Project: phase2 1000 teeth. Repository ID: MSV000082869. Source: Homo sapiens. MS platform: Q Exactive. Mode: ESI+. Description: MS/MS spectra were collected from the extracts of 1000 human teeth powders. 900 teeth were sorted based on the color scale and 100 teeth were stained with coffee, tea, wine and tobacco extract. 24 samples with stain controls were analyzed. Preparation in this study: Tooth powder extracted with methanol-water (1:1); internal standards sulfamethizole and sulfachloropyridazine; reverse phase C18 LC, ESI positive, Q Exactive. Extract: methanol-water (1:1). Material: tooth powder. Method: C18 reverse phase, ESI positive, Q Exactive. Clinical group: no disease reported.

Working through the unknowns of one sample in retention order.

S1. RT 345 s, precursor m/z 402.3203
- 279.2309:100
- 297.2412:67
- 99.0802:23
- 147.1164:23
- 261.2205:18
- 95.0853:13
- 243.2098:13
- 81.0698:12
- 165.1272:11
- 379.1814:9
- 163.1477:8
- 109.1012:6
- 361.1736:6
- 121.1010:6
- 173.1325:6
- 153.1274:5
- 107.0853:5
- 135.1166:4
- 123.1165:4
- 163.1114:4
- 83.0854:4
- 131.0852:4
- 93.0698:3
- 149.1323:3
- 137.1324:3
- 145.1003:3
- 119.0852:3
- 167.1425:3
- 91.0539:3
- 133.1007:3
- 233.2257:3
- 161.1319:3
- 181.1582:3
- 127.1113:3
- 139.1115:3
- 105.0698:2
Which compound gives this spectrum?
Likely formula C22H40O5 ([M+NH4]+, ion C22H44NO5+). This scan alone may not settle the call. Confidence 0.71.
Annotated peaks: m/z 297.2412 C18H33O3+; m/z 173.1325 C13H17+; m/z 165.1272 C11H17O+; m/z 163.1477 C12H19+; m/z 163.1114 C11H15O+; m/z 153.1274 C10H17O+; m/z 147.1164 C11H15+; m/z 135.1166 C10H15+; m/z 123.1165 C9H15+; m/z 121.1010 C9H13+; m/z 109.1012 C8H13+; m/z 107.0853 C8H11+; m/z 99.0802 C6H11O+; m/z 95.0853 C7H11+; m/z 81.0698 C6H9+

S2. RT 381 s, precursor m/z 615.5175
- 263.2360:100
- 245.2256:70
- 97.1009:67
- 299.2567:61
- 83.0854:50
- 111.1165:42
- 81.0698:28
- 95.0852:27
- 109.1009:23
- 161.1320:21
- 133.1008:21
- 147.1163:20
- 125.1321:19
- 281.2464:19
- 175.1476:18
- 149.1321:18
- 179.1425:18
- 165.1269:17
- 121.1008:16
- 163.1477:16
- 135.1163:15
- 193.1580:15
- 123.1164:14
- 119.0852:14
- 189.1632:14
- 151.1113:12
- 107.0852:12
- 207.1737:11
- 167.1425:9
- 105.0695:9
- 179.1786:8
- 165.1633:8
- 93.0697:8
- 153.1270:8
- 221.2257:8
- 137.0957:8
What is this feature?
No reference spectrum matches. Formula candidates: C36H71O7+ (100% of fragment height). The first would be C36H70O7 as [M+H]+. Assuming C36H71O7+: fragments: 299.2567 C18H35O3+, 281.2464 C18H33O2+, 263.2360 C18H31O+, 245.2256 C18H29+, 221.2257 C16H29+, 207.1737 C14H23O+, 193.1580 C13H21O+, 189.1632 C14H21+, 179.1786 C13H23+, 179.1425 C12H19O+, 175.1476 C13H19+, 167.1425 C11H19O+, 165.1633 C12H21+, 165.1269 C11H17O+, 163.1477 C12H19+, 161.1320 C12H17+, 153.1270 C10H17O+, 151.1113 C10H15O+, 149.1321 C11H17+, 147.1163 C11H15+, 137.0957 C9H13O+, 135.1163 C10H15+, 133.1008 C10H13+, 125.1321 C9H17+, 123.1164 C9H15+, 121.1008 C9H13+, 119.0852 C9H11+, 111.1165 C8H15+, 109.1009 C8H13+, 107.0852 C8H11+, 105.0695 C8H9+, 97.1009 C7H13+, 95.0852 C7H11+, 93.0697 C7H9+, 83.0854 C6H11+, 81.0698 C6H9+.

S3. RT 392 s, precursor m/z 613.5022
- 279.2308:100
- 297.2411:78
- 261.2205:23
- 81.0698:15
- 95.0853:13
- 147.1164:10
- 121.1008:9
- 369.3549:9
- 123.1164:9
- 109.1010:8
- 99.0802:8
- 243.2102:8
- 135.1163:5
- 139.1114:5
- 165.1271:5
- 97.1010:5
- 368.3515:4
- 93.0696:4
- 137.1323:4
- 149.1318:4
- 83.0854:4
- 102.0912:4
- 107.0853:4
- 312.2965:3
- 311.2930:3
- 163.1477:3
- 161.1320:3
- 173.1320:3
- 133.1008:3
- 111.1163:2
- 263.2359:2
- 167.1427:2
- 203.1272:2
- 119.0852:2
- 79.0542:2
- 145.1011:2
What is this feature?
Likely formula C36H68O7 ([M+H]+, ion C36H69O7+). This ion alone may not settle the call. Confidence 0.81.
Annotated peaks: m/z 297.2411 C18H33O3+; m/z 279.2308 C18H31O2+; m/z 261.2205 C18H29O+; m/z 243.2102 C18H27+; m/z 165.1271 C11H17O+; m/z 147.1164 C11H15+; m/z 139.1114 C9H15O+; m/z 137.1323 C10H17+; m/z 135.1163 C10H15+; m/z 123.1164 C9H15+; m/z 121.1008 C9H13+; m/z 109.1010 C8H13+; m/z 99.0802 C6H11O+; m/z 97.1010 C7H13+; m/z 95.0853 C7H11+; m/z 93.0696 C7H9+; m/z 81.0698 C6H9+

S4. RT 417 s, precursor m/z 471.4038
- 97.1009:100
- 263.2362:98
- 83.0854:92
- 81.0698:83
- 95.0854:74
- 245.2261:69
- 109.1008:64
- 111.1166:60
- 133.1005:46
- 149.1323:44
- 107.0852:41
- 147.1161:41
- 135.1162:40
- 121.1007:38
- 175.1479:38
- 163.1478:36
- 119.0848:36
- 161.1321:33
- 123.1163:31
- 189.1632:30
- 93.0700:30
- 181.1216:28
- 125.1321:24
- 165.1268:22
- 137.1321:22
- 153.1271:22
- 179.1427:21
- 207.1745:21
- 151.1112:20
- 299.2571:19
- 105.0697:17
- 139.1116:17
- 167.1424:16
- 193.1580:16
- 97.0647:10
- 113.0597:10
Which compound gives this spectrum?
Tentative composition C28H55O5+. Confidence 0.70.
Annotated peaks: m/z 299.2571 C18H35O3+; m/z 245.2261 C18H29+; m/z 207.1745 C14H23O+; m/z 193.1580 C13H21O+; m/z 189.1632 C14H21+; m/z 181.1216 C11H17O2+; m/z 179.1427 C12H19O+; m/z 175.1479 C13H19+; m/z 167.1424 C11H19O+; m/z 165.1268 C11H17O+; m/z 163.1478 C12H19+; m/z 161.1321 C12H17+; m/z 153.1271 C10H17O+; m/z 151.1112 C10H15O+; m/z 149.1323 C11H17+; m/z 147.1161 C11H15+; m/z 139.1116 C9H15O+; m/z 137.1321 C10H17+; m/z 135.1162 C10H15+; m/z 133.1005 C10H13+; m/z 125.1321 C9H17+; m/z 123.1163 C9H15+; m/z 121.1007 C9H13+; m/z 119.0848 C9H11+; m/z 113.0597 C6H9O2+; m/z 111.1166 C8H15+; m/z 109.1008 C8H13+; m/z 107.0852 C8H11+; m/z 105.0697 C8H9+; m/z 97.1009 C7H13+; m/z 97.0647 C6H9O+; m/z 95.0854 C7H11+; m/z 93.0700 C7H9+; m/z 83.0854 C6H11+; m/z 81.0698 C6H9+

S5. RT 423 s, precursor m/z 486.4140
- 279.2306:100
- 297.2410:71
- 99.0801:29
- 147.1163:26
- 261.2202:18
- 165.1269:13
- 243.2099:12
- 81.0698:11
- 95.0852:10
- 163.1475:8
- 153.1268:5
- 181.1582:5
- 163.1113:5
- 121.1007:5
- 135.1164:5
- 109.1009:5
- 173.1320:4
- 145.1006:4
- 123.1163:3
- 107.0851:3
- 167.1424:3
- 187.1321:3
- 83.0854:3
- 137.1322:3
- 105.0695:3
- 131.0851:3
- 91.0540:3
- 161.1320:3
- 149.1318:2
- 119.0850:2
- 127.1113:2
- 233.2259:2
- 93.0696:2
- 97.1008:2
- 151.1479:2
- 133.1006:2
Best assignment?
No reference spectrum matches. Formula candidates: C28H56NO5+ (86% of fragment height). Assuming C28H56NO5+: main product ions: 297.2410 C18H33O3+, 261.2202 C18H29O+, 243.2099 C18H27+, 181.1582 C12H21O+, 173.1320 C13H17+, 165.1269 C11H17O+, 163.1475 C12H19+, 163.1113 C11H15O+, 153.1268 C10H17O+, 147.1163 C11H15+, 135.1164 C10H15+, 121.1007 C9H13+, 109.1009 C8H13+, 99.0801 C6H11O+, 95.0852 C7H11+, 81.0698 C6H9+.

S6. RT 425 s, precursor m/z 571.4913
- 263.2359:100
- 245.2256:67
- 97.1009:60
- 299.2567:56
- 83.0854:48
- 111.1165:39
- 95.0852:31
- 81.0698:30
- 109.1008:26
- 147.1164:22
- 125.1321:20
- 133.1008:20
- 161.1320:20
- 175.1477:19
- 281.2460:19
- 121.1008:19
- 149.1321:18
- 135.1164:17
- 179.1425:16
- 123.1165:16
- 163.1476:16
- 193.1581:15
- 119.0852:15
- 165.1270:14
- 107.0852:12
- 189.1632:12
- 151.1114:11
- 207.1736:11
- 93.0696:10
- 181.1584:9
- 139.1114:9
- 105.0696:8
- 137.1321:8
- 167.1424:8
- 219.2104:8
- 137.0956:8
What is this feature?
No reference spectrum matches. Formula candidates: C34H67O6+ (100% of fragment height). The first would be C34H66O6 as [M+H]+. Assuming C34H67O6+: main product ions: 299.2567 C18H35O3+, 281.2460 C18H33O2+, 263.2359 C18H31O+, 245.2256 C18H29+, 219.2104 C16H27+, 207.1736 C14H23O+, 193.1581 C13H21O+, 189.1632 C14H21+, 181.1584 C12H21O+, 179.1425 C12H19O+, 175.1477 C13H19+, 167.1424 C11H19O+, 165.1270 C11H17O+, 163.1476 C12H19+, 161.1320 C12H17+, 151.1114 C10H15O+, 149.1321 C11H17+, 147.1164 C11H15+, 139.1114 C9H15O+, 137.1321 C10H17+, 137.0956 C9H13O+, 135.1164 C10H15+, 133.1008 C10H13+, 125.1321 C9H17+, 123.1165 C9H15+, 121.1008 C9H13+, 119.0852 C9H11+, 111.1165 C8H15+, 109.1008 C8H13+, 107.0852 C8H11+, 105.0696 C8H9+, 97.1009 C7H13+, 95.0852 C7H11+, 93.0696 C7H9+, 83.0854 C6H11+, 81.0698 C6H9+.

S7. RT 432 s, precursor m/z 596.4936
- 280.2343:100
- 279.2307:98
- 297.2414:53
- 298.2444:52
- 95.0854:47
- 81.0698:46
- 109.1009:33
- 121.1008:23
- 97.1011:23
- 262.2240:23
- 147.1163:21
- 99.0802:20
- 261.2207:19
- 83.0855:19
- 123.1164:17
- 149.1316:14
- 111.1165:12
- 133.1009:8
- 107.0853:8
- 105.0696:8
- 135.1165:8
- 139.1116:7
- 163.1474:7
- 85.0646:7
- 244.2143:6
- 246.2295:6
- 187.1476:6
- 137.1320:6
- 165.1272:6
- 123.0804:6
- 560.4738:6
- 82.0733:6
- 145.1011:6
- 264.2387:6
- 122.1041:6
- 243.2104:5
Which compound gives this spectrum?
Tentative composition C36H67O6+. The selected precursor is its M+1 isotope peak. Confidence 0.76.

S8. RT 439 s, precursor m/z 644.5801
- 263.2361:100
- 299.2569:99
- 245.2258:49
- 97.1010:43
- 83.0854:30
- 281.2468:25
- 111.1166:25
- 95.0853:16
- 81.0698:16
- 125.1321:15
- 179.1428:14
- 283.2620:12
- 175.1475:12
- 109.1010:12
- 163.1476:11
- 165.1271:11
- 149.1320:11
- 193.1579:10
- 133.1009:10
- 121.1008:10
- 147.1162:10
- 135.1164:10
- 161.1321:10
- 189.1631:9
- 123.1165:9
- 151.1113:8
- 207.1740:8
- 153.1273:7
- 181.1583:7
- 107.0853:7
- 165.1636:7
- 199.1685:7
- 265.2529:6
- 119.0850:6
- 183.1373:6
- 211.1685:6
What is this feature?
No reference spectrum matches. Formula candidates: C38H78NO6+ (100% of fragment height). The first would be C38H74O6 as [M+NH4]+. Assuming C38H78NO6+: fragment formulas: 299.2569 C18H35O3+, 283.2620 C18H35O2+, 281.2468 C18H33O2+, 265.2529 C18H33O+, 263.2361 C18H31O+, 245.2258 C18H29+, 211.1685 C13H23O2+, 207.1740 C14H23O+, 199.1685 C12H23O2+, 193.1579 C13H21O+, 189.1631 C14H21+, 183.1373 C11H19O2+, 181.1583 C12H21O+, 179.1428 C12H19O+, 175.1475 C13H19+, 165.1636 C12H21+, 165.1271 C11H17O+, 163.1476 C12H19+, 161.1321 C12H17+, 153.1273 C10H17O+, 151.1113 C10H15O+, 149.1320 C11H17+, 147.1162 C11H15+, 135.1164 C10H15+, 133.1009 C10H13+, 125.1321 C9H17+, 123.1165 C9H15+, 121.1008 C9H13+, 119.0850 C9H11+, 111.1166 C8H15+, 109.1010 C8H13+, 107.0853 C8H11+, 97.1010 C7H13+, 95.0853 C7H11+, 83.0854 C6H11+, 81.0698 C6H9+.

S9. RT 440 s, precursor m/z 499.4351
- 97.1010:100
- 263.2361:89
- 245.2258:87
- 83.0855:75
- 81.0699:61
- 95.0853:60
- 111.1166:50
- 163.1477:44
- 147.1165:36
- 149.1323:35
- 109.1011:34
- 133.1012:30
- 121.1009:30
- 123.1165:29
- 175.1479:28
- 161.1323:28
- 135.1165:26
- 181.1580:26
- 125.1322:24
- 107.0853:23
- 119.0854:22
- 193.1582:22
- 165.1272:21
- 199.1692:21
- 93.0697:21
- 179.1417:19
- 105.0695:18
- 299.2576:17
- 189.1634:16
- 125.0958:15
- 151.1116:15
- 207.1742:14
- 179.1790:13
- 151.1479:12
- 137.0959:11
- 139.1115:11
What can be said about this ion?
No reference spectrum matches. Formula candidates: C30H59O5+ (100% of fragment height). The first would be C30H58O5 as [M+H]+. Assuming C30H59O5+: peaks explained: 299.2576 C18H35O3+, 263.2361 C18H31O+, 245.2258 C18H29+, 207.1742 C14H23O+, 199.1692 C12H23O2+, 193.1582 C13H21O+, 189.1634 C14H21+, 181.1580 C12H21O+, 179.1790 C13H23+, 179.1417 C12H19O+, 175.1479 C13H19+, 165.1272 C11H17O+, 163.1477 C12H19+, 161.1323 C12H17+, 151.1479 C11H19+, 151.1116 C10H15O+, 149.1323 C11H17+, 147.1165 C11H15+, 139.1115 C9H15O+, 137.0959 C9H13O+, 135.1165 C10H15+, 133.1012 C10H13+, 125.1322 C9H17+, 125.0958 C8H13O+, 123.1165 C9H15+, 121.1009 C9H13+, 119.0854 C9H11+, 111.1166 C8H15+, 109.1011 C8H13+, 107.0853 C8H11+, 105.0695 C8H9+, 97.1010 C7H13+, 95.0853 C7H11+, 93.0697 C7H9+, 83.0855 C6H11+, 81.0699 C6H9+.

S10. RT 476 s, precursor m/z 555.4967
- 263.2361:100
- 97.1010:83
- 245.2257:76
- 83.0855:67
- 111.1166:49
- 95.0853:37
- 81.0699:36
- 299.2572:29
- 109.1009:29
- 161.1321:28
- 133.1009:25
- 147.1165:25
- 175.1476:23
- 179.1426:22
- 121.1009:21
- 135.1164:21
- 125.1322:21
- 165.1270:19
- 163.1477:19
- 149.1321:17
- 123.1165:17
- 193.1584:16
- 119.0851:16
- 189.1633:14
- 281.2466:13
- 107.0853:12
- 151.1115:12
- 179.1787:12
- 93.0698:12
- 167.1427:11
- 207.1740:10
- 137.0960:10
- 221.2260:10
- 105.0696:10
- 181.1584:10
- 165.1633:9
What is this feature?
Likely formula C34H66O5 ([M+H]+, ion C34H67O5+). Confidence 0.81.
Annotated peaks: m/z 299.2572 C18H35O3+; m/z 281.2466 C18H33O2+; m/z 263.2361 C18H31O+; m/z 245.2257 C18H29+; m/z 221.2260 C16H29+; m/z 207.1740 C14H23O+; m/z 193.1584 C13H21O+; m/z 189.1633 C14H21+; m/z 181.1584 C12H21O+; m/z 179.1787 C13H23+; m/z 179.1426 C12H19O+; m/z 175.1476 C13H19+; m/z 167.1427 C11H19O+; m/z 165.1633 C12H21+; m/z 165.1270 C11H17O+; m/z 163.1477 C12H19+; m/z 161.1321 C12H17+; m/z 151.1115 C10H15O+; m/z 149.1321 C11H17+; m/z 147.1165 C11H15+; m/z 137.0960 C9H13O+; m/z 135.1164 C10H15+; m/z 133.1009 C10H13+; m/z 125.1322 C9H17+; m/z 123.1165 C9H15+; m/z 121.1009 C9H13+; m/z 119.0851 C9H11+; m/z 111.1166 C8H15+; m/z 109.1009 C8H13+; m/z 107.0853 C8H11+; m/z 105.0696 C8H9+; m/z 97.1010 C7H13+; m/z 95.0853 C7H11+; m/z 93.0698 C7H9+; m/z 83.0855 C6H11+; m/z 81.0699 C6H9+

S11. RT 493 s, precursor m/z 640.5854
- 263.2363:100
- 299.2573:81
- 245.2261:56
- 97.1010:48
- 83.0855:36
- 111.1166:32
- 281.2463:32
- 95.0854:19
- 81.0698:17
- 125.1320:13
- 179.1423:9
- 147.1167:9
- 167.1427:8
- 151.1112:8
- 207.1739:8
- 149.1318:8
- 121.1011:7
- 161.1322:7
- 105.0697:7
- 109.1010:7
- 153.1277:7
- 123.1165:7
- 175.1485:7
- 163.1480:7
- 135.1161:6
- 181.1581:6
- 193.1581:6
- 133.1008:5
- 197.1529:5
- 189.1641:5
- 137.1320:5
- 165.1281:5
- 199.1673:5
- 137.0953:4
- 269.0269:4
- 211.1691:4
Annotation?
Tentative composition C39H78NO5+.
Annotated peaks: m/z 299.2573 C18H35O3+; m/z 281.2463 C18H33O2+; m/z 263.2363 C18H31O+; m/z 245.2261 C18H29+; m/z 211.1691 C13H23O2+; m/z 207.1739 C14H23O+; m/z 197.1529 C12H21O2+; m/z 193.1581 C13H21O+; m/z 189.1641 C14H21+; m/z 181.1581 C12H21O+; m/z 179.1423 C12H19O+; m/z 175.1485 C13H19+; m/z 167.1427 C11H19O+; m/z 163.1480 C12H19+; m/z 161.1322 C12H17+; m/z 153.1277 C10H17O+; m/z 151.1112 C10H15O+; m/z 149.1318 C11H17+; m/z 147.1167 C11H15+; m/z 137.1320 C10H17+; m/z 137.0953 C9H13O+; m/z 135.1161 C10H15+; m/z 133.1008 C10H13+; m/z 125.1320 C9H17+; m/z 123.1165 C9H15+; m/z 121.1011 C9H13+; m/z 111.1166 C8H15+; m/z 109.1010 C8H13+; m/z 105.0697 C8H9+; m/z 97.1010 C7H13+; m/z 95.0854 C7H11+; m/z 83.0855 C6H11+; m/z 81.0698 C6H9+

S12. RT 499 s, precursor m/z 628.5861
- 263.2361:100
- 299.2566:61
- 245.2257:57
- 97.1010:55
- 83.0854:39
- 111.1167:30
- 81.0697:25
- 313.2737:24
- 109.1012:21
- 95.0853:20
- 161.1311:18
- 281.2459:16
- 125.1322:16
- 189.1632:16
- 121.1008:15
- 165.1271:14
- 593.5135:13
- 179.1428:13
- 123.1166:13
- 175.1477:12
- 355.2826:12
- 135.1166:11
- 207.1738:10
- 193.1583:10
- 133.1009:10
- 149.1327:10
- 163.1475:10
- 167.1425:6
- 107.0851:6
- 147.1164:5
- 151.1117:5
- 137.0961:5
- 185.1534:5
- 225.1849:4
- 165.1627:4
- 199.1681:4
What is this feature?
Likely formula C38H74O5 ([M+NH4]+, ion C38H78NO5+). This scan alone may not settle the call. Confidence 0.89.
Annotated peaks: m/z 313.2737 C19H37O3+; m/z 299.2566 C18H35O3+; m/z 281.2459 C18H33O2+; m/z 263.2361 C18H31O+; m/z 245.2257 C18H29+; m/z 225.1849 C14H25O2+; m/z 207.1738 C14H23O+; m/z 199.1681 C12H23O2+; m/z 193.1583 C13H21O+; m/z 189.1632 C14H21+; m/z 185.1534 C11H21O2+; m/z 179.1428 C12H19O+; m/z 175.1477 C13H19+; m/z 167.1425 C11H19O+; m/z 165.1627 C12H21+; m/z 165.1271 C11H17O+; m/z 163.1475 C12H19+; m/z 161.1311 C12H17+; m/z 151.1117 C10H15O+; m/z 149.1327 C11H17+; m/z 147.1164 C11H15+; m/z 137.0961 C9H13O+; m/z 135.1166 C10H15+; m/z 133.1009 C10H13+; m/z 125.1322 C9H17+; m/z 123.1166 C9H15+; m/z 121.1008 C9H13+; m/z 111.1167 C8H15+; m/z 109.1012 C8H13+; m/z 107.0851 C8H11+; m/z 97.1010 C7H13+; m/z 95.0853 C7H11+; m/z 83.0854 C6H11+; m/z 81.0697 C6H9+
Candidates for C38H74O5 [M+NH4]+, with the chance of each: 0.08 (18-ethoxy-18-oxooctadecan-7-yl) 12-hydroxyoctadecanoate, CCCCCCC(O)CCCCCCCCCCC(=O)OC(CCCCCC)CCCCCCCCCCC(=O)OCC; 0.04 (18-methoxy-18-oxooctadecan-7-yl) 12-methoxyoctadecanoate, CCCCCCC(CCCCCCCCCCC(=O)OC(CCCCCC)CCCCCCCCCCC(=O)OC)OC; 0.88 something else

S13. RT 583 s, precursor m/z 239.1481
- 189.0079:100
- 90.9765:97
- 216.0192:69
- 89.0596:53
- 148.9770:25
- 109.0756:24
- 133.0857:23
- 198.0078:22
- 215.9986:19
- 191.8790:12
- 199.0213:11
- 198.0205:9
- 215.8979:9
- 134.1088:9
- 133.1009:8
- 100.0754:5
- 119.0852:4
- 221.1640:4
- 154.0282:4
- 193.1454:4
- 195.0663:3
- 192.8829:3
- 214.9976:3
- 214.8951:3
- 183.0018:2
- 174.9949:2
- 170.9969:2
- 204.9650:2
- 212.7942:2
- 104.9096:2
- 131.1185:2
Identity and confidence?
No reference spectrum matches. Formula: undetermined. Fragments with one fitting formula: 133.1009 C10H13+, 133.0857 C6H13O3+, 109.0756 C6H9N2+, 89.0596 C4H9O2+. Possible markers: 133.0857 (polyethylene glycol unit), 89.0596 (polyethylene glycol unit).

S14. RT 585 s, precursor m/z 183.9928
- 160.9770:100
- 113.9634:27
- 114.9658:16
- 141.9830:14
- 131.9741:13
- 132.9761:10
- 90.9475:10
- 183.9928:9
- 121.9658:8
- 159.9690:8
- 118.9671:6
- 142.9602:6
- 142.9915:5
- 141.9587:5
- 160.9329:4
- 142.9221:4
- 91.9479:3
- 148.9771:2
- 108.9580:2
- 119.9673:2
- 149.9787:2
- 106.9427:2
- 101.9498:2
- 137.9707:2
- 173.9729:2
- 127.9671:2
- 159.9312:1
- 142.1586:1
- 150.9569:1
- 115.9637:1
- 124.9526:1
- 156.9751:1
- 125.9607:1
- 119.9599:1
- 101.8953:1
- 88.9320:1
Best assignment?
Likely inorganic or metal-containing ion. Confidence 0.80.
